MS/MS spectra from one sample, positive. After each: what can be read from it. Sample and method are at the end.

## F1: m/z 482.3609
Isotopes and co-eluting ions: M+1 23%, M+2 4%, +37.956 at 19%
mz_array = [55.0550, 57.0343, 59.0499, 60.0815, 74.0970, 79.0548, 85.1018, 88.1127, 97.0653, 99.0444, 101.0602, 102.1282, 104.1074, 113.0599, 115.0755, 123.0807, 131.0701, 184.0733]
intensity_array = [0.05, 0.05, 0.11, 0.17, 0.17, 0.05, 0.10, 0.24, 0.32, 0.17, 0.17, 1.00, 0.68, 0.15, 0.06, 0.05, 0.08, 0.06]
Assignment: Tentatively the lipid LPC O-16:0 (C24H52NO6P, [M+H]+). This spectrum alone may not be enough to confirm it. Confidence 0.63. Retention time: 6.4 min. CE 30.
Annotated peaks: m/z 55.0550 C4H7+; m/z 57.0343 C3H5O+; m/z 59.0499 C3H7O+; m/z 60.0815 C3H10N+; m/z 74.0970 C4H12N+; m/z 79.0548 C6H7+; m/z 85.1018 C6H13+; m/z 88.1127 C5H14N+; m/z 97.0653 C6H9O+; m/z 99.0444 C5H7O2+; m/z 101.0602 C5H9O2+; m/z 102.1282 C6H16N+; m/z 104.1074 C5H14NO+; m/z 113.0599 C6H9O2+; m/z 115.0755 C6H11O2+; m/z 123.0807 C8H11O+; m/z 131.0701 C6H11O3+; m/z 184.0733 C5H15NO4P+

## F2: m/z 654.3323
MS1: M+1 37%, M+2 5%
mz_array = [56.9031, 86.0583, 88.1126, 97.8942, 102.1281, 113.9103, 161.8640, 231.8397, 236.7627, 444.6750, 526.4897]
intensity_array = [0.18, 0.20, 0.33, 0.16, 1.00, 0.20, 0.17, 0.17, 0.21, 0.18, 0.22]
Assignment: Best ion formula, uncertain: C34H48N5O6S+. Confidence 0.55. Retention time: 6.4 min. CE 30.
Annotated peaks: m/z 88.1126 C5H14N+; m/z 102.1281 C6H16N+

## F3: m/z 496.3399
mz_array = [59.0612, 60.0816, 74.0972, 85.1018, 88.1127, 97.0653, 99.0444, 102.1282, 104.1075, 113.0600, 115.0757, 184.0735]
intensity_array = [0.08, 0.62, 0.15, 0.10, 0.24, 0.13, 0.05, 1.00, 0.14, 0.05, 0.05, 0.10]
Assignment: Best ion formula, uncertain: C24H51NO7P+. Confidence 0.66. Retention time: 6.4 min. CE 30.
Annotated peaks: m/z 60.0816 C3H10N+; m/z 74.0972 C4H12N+; m/z 85.1018 C6H13+; m/z 88.1127 C5H14N+; m/z 97.0653 C6H9O+; m/z 99.0444 C5H7O2+; m/z 102.1282 C6H16N+; m/z 104.1075 C5H14NO+; m/z 113.0600 C6H9O2+; m/z 115.0757 C6H11O2+; m/z 184.0735 C5H15NO4P+

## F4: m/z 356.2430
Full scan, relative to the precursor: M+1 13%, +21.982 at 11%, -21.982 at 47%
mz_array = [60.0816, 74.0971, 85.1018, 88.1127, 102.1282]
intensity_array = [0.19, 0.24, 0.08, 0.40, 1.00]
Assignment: Best ion formula, uncertain: C19H34NO5+. Confidence 0.87. Retention time: 6.5 min. CE 30.
Annotated peaks: m/z 60.0816 C3H10N+; m/z 74.0971 C4H12N+; m/z 85.1018 C6H13+; m/z 88.1127 C5H14N+; m/z 102.1282 C6H16N+
Possible structures for C19H30O5 [M+NH4]+ (probability): Dodecyl gallate, CCCCCCCCCCCCOC(=O)c1cc(O)c(O)c(O)c1 18%; not listed 82%

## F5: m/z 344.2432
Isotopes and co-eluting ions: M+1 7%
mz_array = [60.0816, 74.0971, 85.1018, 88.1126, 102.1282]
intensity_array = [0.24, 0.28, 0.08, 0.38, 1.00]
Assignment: Best ion formula, uncertain: C18H34NO5+. Confidence 0.81. Retention time: 6.5 min. CE 30.
Annotated peaks: m/z 60.0816 C3H10N+; m/z 74.0971 C4H12N+; m/z 85.1018 C6H13+; m/z 88.1126 C5H14N+; m/z 102.1282 C6H16N+

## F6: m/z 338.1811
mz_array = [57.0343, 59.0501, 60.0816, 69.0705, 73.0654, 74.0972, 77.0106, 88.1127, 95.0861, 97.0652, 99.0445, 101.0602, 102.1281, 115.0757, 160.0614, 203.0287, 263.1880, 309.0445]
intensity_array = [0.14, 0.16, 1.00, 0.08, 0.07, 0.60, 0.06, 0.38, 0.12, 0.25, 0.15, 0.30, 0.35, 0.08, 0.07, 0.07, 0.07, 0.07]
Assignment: Best ion formula, uncertain: C14H28NO8+. Confidence 0.63. The spectrum may be mixed. Retention time: 6.7 min. CE 30.
Annotated peaks: m/z 57.0343 C3H5O+; m/z 59.0501 C3H7O+; m/z 69.0705 C5H9+; m/z 73.0654 C4H9O+; m/z 95.0861 C7H11+; m/z 97.0652 C6H9O+; m/z 99.0445 C5H7O2+; m/z 101.0602 C5H9O2+; m/z 115.0757 C6H11O2+; m/z 160.0614 C6H10NO4+

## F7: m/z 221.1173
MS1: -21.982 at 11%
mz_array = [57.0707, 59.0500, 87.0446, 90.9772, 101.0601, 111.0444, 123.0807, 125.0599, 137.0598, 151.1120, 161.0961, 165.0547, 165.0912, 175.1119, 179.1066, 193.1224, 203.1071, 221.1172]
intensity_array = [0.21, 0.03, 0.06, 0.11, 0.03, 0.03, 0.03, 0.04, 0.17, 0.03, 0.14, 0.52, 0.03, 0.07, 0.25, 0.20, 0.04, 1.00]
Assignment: Likely formula C13H16O3 ([M+H]+, ion C13H17O3+). Confidence 0.80. Retention time: 6.8 min. CE 30.
Annotated peaks: m/z 57.0707 C4H9+; m/z 59.0500 C3H7O+; m/z 87.0446 C4H7O2+; m/z 101.0601 C5H9O2+; m/z 111.0444 C6H7O2+; m/z 123.0807 C8H11O+ (loss of C5H6O2); m/z 125.0599 C7H9O2+ (loss of C6H8O); m/z 137.0598 C8H9O2+ (loss of C5H8O); m/z 151.1120 C10H15O+ (loss of C3H2O2); m/z 161.0961 C11H13O+ (loss of C2H4O2); m/z 165.0547 C9H9O3+ (loss of C4H8); m/z 165.0912 C10H13O2+ (loss of C3H4O); m/z 175.1119 C12H15O+ (loss of CH2O2); m/z 179.1066 C11H15O2+ (loss of C2H2O); m/z 193.1224 C12H17O2+ (loss of CO); m/z 203.1071 C13H15O2+ (loss of H2O); m/z 221.1172 C13H17O3+ (precursor)

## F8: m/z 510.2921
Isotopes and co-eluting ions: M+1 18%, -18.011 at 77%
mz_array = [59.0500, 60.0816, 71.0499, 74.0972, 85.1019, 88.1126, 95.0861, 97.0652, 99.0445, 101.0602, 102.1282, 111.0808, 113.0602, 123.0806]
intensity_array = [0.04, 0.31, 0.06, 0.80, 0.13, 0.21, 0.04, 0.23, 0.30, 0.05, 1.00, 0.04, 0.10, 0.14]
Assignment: Low-mass fragments fit 123.0806 C8H11O+, 113.0602 C6H9O2+, 102.1282 C6H16N+, 101.0602 C5H9O2+, 99.0445 C5H7O2+, 97.0652 C6H9O+, 88.1126 C5H14N+, 85.1019 C6H13+, 74.0972 C4H12N+, 71.0499 C4H7O+. Formula: undetermined. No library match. Retention time: 6.8 min. CE 30.

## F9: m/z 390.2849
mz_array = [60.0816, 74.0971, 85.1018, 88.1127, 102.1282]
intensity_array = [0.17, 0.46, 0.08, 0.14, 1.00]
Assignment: Low-mass fragments fit 102.1282 C6H16N+, 88.1127 C5H14N+, 85.1018 C6H13+, 74.0971 C4H12N+. Formula: undetermined. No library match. The spectrum may be mixed. Retention time: 6.9 min. CE 30.

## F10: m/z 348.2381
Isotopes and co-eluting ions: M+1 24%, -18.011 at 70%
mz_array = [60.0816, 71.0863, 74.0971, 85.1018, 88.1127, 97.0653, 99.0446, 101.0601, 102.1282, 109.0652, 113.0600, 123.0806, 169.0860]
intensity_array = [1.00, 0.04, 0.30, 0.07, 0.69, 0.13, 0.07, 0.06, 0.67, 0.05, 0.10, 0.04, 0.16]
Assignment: Best ion formula, uncertain: C17H34NO6+. Confidence 0.85. Retention time: 6.9 min. CE 30.
Annotated peaks: m/z 71.0863 C5H11+; m/z 85.1018 C6H13+; m/z 97.0653 C6H9O+; m/z 99.0446 C5H7O2+; m/z 101.0601 C5H9O2+; m/z 109.0652 C7H9O+; m/z 113.0600 C6H9O2+; m/z 123.0806 C8H11O+; m/z 169.0860 C9H13O3+

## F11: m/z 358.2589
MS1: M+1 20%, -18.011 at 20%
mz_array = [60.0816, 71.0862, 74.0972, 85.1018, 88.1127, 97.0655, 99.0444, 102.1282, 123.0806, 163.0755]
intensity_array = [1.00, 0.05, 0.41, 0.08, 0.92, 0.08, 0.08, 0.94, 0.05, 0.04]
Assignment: Best ion formula, uncertain: C19H36NO5+. Confidence 0.79. Retention time: 6.9 min. CE 30.
Annotated peaks: m/z 60.0816 C3H10N+; m/z 71.0862 C5H11+; m/z 74.0972 C4H12N+; m/z 85.1018 C6H13+; m/z 88.1127 C5H14N+; m/z 97.0655 C6H9O+; m/z 99.0444 C5H7O2+; m/z 102.1282 C6H16N+; m/z 123.0806 C8H11O+; m/z 163.0755 C10H11O2+

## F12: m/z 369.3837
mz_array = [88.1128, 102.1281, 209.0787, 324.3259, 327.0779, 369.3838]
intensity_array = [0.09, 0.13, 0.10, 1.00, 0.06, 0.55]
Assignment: Tentatively Stearamidopropyl dimethylamine, CCCCCCCCCCCCCCCCCC(=O)NCCCN(C)C or a related isomer (C23H48N2O, [M+H]+). This spectrum alone may not be enough to confirm it. Confidence 0.51. Retention time: 7.1 min. CE 30.
Annotated peaks: m/z 88.1128 C5H14N+; m/z 102.1281 C6H16N+; m/z 324.3259 C21H42NO+ (loss of C2H7N); m/z 369.3838 C23H49N2O+ (precursor)
Possible structures for C23H48N2O [M+H]+ (probability): Stearamidopropyl dimethylamine, CCCCCCCCCCCCCCCCCC(=O)NCCCN(C)C 51%; not listed 49%

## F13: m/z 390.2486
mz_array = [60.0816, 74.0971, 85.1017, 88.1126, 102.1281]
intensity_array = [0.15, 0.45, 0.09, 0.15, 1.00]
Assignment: Best ion formula, uncertain: C19H36NO7+. Confidence 0.70. The spectrum may be mixed. Retention time: 7.1 min. CE 30.
Annotated peaks: m/z 85.1017 C6H13+

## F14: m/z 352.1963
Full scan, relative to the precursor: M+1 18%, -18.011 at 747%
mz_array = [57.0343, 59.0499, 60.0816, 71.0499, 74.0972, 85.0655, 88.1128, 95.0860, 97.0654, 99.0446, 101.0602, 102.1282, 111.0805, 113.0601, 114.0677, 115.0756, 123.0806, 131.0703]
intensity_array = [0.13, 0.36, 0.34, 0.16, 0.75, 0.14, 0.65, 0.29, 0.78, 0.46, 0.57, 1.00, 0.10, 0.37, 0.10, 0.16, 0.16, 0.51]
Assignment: Best ion formula, uncertain: C15H30NO8+. Confidence 0.78. Retention time: 7.1 min. CE 30.
Annotated peaks: m/z 57.0343 C3H5O+; m/z 59.0499 C3H7O+; m/z 71.0499 C4H7O+; m/z 85.0655 C5H9O+; m/z 95.0860 C7H11+; m/z 97.0654 C6H9O+; m/z 99.0446 C5H7O2+; m/z 101.0602 C5H9O2+; m/z 111.0805 C7H11O+; m/z 113.0601 C6H9O2+; m/z 115.0756 C6H11O2+; m/z 123.0806 C8H11O+; m/z 131.0703 C6H11O3+

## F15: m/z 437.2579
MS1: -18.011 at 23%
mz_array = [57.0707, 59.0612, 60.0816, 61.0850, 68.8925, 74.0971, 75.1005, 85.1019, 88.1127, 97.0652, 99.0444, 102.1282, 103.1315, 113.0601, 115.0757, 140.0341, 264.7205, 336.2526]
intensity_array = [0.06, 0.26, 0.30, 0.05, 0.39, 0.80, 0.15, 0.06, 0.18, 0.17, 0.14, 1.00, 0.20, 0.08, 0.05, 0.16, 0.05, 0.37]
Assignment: Low-mass fragments fit 140.0341 C6H6NO3+, 115.0757 C6H11O2+, 113.0601 C6H9O2+, 102.1282 C6H16N+, 99.0444 C5H7O2+, 97.0652 C6H9O+, 88.1127 C5H14N+, 85.1019 C6H13+, 74.0971 C4H12N+, 60.0816 C3H10N+. Formula: undetermined. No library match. Retention time: 7.1 min. CE 30.

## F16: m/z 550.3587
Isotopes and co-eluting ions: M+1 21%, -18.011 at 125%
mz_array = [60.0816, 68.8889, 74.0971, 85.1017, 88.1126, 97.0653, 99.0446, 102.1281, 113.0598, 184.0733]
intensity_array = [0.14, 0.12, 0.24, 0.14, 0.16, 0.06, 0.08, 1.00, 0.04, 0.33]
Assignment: Low-mass fragments fit 102.1281 C6H16N+, 99.0446 C5H7O2+, 97.0653 C6H9O+, 88.1126 C5H14N+, 85.1017 C6H13+, 74.0971 C4H12N+. Formula: undetermined. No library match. Retention time: 7.1 min. CE 30.

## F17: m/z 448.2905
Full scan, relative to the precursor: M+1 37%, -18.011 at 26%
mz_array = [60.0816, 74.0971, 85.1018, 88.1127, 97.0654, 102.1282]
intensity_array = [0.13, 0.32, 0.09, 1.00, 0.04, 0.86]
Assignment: Formula candidates: C22H42NO8+, score 0.85. Under C22H42NO8+: fragment formulas: 97.0654 C6H9O+, 85.1018 C6H13+. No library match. Retention time: 7.2 min. CE 30.

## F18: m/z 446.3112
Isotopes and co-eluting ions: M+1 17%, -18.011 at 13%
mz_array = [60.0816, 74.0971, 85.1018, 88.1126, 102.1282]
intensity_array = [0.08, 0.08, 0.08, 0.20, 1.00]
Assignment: Formula candidates: C23H44NO7+, score 0.88. Under C23H44NO7+: peaks explained: 102.1282 C6H16N+, 88.1126 C5H14N+, 85.1018 C6H13+, 74.0971 C4H12N+, 60.0816 C3H10N+. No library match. Retention time: 7.2 min. CE 30.

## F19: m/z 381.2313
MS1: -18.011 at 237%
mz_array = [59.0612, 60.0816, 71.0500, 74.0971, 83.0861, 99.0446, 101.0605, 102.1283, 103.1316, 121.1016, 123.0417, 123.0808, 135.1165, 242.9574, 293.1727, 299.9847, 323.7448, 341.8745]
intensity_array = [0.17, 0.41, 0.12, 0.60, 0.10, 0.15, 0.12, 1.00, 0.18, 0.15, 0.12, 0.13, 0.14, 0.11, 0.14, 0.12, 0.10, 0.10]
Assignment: Low-mass fragments fit 135.1165 C10H15+, 123.0808 C8H11O+, 121.1016 C9H13+, 102.1283 C6H16N+, 101.0605 C5H9O2+, 99.0446 C5H7O2+, 83.0861 C6H11+, 74.0971 C4H12N+. Formula: undetermined. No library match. Retention time: 7.3 min. CE 30.

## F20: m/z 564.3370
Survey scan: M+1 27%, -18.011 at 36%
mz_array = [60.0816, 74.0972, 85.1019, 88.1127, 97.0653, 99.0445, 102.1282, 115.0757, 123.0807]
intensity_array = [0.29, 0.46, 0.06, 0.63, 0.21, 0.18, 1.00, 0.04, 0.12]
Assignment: Formula candidates: C27H50NO11+, score 0.68. Under C27H50NO11+: fragments: 123.0807 C8H11O+, 115.0757 C6H11O2+, 99.0445 C5H7O2+, 97.0653 C6H9O+, 85.1019 C6H13+. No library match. Retention time: 7.3 min. CE 30.

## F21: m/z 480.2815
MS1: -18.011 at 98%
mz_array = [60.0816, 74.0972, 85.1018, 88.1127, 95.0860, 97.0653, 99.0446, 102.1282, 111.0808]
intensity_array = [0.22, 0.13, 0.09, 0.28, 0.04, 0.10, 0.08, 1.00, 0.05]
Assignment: Low-mass fragments fit 102.1282 C6H16N+, 99.0446 C5H7O2+, 97.0653 C6H9O+, 88.1127 C5H14N+, 85.1018 C6H13+, 74.0972 C4H12N+. Formula candidates: C22H42NO10+, score 0.43. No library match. Retention time: 7.3 min. CE 30.

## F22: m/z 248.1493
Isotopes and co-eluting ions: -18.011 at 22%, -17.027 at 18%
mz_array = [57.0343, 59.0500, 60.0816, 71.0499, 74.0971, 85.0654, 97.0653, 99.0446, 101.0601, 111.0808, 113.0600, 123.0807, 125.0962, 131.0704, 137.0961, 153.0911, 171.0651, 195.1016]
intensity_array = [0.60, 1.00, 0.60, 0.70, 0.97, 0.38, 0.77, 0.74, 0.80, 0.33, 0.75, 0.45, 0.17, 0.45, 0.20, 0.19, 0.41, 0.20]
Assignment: Best ion formula, uncertain: C11H22NO5+. Confidence 0.87. Retention time: 7.4 min. CE 30.
Annotated peaks: m/z 57.0343 C3H5O+; m/z 59.0500 C3H7O+; m/z 71.0499 C4H7O+; m/z 85.0654 C5H9O+; m/z 97.0653 C6H9O+; m/z 99.0446 C5H7O2+; m/z 101.0601 C5H9O2+; m/z 111.0808 C7H11O+; m/z 113.0600 C6H9O2+; m/z 123.0807 C8H11O+; m/z 125.0962 C8H13O+; m/z 131.0704 C6H11O3+; m/z 137.0961 C9H13O+; m/z 153.0911 C9H13O2+ (loss of C2H9NO3); m/z 171.0651 C8H11O4+ (loss of C3H11NO); m/z 195.1016 C11H15O3+ (loss of 2 H2O + NH3)

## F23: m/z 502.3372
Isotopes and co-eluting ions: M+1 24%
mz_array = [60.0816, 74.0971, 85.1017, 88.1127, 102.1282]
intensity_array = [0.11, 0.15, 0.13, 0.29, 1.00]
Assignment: Formula candidates: C26H48NO8+, score 0.86. Under C26H48NO8+: fragments: 102.1282 C6H16N+, 88.1127 C5H14N+, 85.1017 C6H13+, 74.0971 C4H12N+, 60.0816 C3H10N+. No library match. Retention time: 7.5 min. CE 30.

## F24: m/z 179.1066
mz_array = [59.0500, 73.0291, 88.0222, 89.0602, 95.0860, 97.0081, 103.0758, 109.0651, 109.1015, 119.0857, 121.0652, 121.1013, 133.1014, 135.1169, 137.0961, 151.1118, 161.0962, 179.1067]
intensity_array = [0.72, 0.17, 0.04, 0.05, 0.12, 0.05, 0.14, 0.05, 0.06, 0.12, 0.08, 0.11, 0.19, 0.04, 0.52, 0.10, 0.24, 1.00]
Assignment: Likely formula C11H14O2 ([M+H]+, ion C11H15O2+). Confidence 0.81. Retention time: 7.5 min. CE 30.
Annotated peaks: m/z 59.0500 C3H7O+; m/z 73.0291 C3H5O2+; m/z 95.0860 C7H11+ (loss of C4H4O2); m/z 103.0758 C5H11O2+ (loss of C6H4); m/z 109.0651 C7H9O+ (loss of C4H6O); m/z 109.1015 C8H13+ (loss of C3H2O2); m/z 119.0857 C9H11+ (loss of C2H4O2); m/z 121.0652 C8H9O+ (loss of C3H6O); m/z 121.1013 C9H13+ (loss of C2H2O2); m/z 133.1014 C10H13+ (loss of CH2O2); m/z 135.1169 C10H15+ (loss of CO2); m/z 137.0961 C9H13O+ (loss of C2H2O); m/z 151.1118 C10H15O+ (loss of CO); m/z 161.0962 C11H13O+ (loss of H2O); m/z 179.1067 C11H15O2+ (precursor)

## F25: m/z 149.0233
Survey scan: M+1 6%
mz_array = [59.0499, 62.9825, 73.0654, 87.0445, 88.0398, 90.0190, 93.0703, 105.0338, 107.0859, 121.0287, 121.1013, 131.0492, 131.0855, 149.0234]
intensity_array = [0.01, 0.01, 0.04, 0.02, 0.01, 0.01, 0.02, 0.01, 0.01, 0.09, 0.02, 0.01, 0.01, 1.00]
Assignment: Ion formula C8H5O3+; adduct and structure open. Retention time: 7.6 min. CE 30.

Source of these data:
Organism: Homo sapiens
Mass spectrometer: Thermo Q Exactive Orbitrap
Run details: strain: MiaPaCa-2; material: pancreatic cancer cells; extract: methanol/MTBE/water lipid extraction (upper MTBE phase); chromatography: Reversed phase; Cadenza CD-C18 HPLC column (3.0 μm) 2.0 mm i.d. x 150 mm length (Imtakt, CD025)
Title: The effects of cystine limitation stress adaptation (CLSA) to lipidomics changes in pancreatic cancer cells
